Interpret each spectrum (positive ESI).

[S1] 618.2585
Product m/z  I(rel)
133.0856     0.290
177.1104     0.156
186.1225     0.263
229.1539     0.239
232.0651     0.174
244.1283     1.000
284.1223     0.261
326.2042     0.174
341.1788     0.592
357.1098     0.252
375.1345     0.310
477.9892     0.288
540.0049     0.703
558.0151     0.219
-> No confident formula. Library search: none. Retention 393 s.

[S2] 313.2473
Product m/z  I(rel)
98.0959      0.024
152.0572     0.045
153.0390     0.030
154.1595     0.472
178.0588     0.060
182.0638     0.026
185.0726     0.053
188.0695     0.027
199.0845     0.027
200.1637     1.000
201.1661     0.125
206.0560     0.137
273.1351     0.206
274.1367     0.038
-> C17H33N2O3+; most likely C17H32N2O3 as [M+H]+. No structure assigned. Likely class: Carboxylic acids and derivatives. Estimated probability 0.84. Retention 399 s.

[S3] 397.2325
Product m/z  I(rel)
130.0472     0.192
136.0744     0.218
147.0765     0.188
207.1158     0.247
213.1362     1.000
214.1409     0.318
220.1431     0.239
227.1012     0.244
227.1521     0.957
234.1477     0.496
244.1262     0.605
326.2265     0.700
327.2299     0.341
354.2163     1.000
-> No confident formula. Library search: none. Retention 415 s.

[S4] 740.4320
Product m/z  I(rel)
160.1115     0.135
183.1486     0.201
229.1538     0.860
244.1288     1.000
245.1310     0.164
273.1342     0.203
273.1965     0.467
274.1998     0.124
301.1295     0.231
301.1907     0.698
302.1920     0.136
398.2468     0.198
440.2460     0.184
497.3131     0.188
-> Best ion formula, uncertain: C38H58N7O8+. The call may need more than this one scan. Estimated probability 0.54. Retention 441 s.

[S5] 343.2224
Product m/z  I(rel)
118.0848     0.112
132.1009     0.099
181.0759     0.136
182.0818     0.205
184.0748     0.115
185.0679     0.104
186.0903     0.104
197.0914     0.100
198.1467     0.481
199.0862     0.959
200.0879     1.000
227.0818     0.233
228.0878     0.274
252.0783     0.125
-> Low-mass fragments fit 118.0848 C5H12NO2+. No confident formula. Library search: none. Retention 450 s.

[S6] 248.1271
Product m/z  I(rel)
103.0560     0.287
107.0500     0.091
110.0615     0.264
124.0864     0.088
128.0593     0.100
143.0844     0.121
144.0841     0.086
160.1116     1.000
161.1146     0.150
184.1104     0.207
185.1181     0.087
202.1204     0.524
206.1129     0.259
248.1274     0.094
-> Precursor loses CH2O2 + H2O to 184.1104. Low-mass fragments fit 160.1116 C11H14N+, 143.0844 C11H11+. No confident formula. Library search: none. Retention 468 s.

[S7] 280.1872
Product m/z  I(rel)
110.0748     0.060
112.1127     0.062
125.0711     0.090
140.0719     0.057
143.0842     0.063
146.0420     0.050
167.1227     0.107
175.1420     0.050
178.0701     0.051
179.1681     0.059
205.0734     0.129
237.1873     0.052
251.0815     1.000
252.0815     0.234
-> Low-mass fragments fit 112.1127 C7H14N+. No confident formula. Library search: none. Retention 480 s.

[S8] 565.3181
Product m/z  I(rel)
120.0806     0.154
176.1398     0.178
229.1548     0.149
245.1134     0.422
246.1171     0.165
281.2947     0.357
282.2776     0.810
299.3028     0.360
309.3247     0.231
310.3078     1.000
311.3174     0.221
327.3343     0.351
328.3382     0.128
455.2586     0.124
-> No confident formula. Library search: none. Retention 540 s.

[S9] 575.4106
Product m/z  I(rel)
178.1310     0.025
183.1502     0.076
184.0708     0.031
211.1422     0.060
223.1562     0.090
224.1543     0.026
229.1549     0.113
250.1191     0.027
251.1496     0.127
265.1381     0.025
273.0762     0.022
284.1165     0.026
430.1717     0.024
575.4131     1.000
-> Best ion formula, uncertain: C29H60NaO9+. Another ion of the same compound would help confirm this. Retention 566 s.

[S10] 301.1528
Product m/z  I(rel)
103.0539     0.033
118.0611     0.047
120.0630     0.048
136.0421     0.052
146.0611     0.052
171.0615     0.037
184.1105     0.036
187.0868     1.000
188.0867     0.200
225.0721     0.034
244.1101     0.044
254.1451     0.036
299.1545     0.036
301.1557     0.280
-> Ranked ion formulas (unconfirmed): C17H21N2O3+ (score 0.22, explains 44%). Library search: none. Retention 569 s.

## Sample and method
Acquired on: maXis
Study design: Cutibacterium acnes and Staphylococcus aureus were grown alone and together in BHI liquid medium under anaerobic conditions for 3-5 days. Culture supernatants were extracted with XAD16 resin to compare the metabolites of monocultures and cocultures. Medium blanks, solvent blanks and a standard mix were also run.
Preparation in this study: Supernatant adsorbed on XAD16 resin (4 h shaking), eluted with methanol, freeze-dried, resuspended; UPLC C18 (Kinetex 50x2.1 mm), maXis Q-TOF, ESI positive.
Run details: method: C18 reversed phase, ESI positive, maXis Q-TOF; medium: BHI liquid medium; run type: medium control
Project: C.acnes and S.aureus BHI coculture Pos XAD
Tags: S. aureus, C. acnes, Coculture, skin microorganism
